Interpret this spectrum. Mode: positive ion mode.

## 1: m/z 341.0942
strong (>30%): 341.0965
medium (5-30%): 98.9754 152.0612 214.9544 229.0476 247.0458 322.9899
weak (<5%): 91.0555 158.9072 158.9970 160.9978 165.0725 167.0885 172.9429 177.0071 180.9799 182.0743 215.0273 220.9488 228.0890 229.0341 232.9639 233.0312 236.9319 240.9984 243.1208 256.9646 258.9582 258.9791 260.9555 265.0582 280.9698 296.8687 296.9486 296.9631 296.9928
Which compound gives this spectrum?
Best ion formula, uncertain: C19H18O4P+. A better scan would help confirm this. Retention time: 18.4 min.

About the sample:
Species: Homo sapiens
Method: positive mode QTOF
Material: fasted plasma
Clinical group: healthy control
Title: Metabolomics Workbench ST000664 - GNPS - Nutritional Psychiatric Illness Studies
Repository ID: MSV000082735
